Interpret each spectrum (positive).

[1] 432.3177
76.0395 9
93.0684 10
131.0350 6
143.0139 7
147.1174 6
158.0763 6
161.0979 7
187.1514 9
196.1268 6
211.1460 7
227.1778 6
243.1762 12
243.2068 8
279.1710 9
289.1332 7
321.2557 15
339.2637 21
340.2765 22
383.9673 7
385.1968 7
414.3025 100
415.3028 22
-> Low-mass fragments fit 76.0395 C2H6NO2+. No formula scored well. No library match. Elutes at 226 s.

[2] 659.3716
115.9557 7
133.0799 8
138.0554 11
148.0645 7
188.0746 9
253.1443 9 C14H21O4+
329.1855 7
339.1828 16
341.3049 7 C21H41O3+
414.2349 8
483.3455 75
484.3546 33
511.9006 7
514.7268 7
527.1757 7
540.0406 9
587.2903 6
598.6710 7
601.3989 12
613.2154 7
623.2363 9
659.3718 100 C35H56NaO10+ precursor
-> Best ion formula, uncertain: C35H56NaO10+. This scan alone may not settle the call. Elutes at 284 s.

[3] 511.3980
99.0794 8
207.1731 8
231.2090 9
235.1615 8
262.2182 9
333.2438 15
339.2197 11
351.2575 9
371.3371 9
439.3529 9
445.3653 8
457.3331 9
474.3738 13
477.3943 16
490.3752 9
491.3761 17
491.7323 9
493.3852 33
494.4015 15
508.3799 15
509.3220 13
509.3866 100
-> Neutral losses: H2O to 493.3852. No formula scored well. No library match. Elutes at 307 s.

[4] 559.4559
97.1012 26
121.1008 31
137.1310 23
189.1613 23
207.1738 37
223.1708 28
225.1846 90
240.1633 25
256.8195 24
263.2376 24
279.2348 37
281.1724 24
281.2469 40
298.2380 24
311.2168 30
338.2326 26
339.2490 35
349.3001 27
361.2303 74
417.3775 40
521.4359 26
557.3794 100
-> Low-mass fragments fit 97.1012 C7H13+. No formula scored well. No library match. Elutes at 318 s.

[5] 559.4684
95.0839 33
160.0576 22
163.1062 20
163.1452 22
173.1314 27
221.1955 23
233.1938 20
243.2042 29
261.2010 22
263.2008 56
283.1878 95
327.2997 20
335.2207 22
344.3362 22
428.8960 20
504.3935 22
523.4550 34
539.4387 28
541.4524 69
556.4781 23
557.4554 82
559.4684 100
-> Best ion formula, uncertain: C36H63O4+. This scan alone may not settle the call. Elutes at 341 s.

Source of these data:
Organism: Homo sapiens
Mass spectrometer: maXis
Dataset: DrugMetabolism
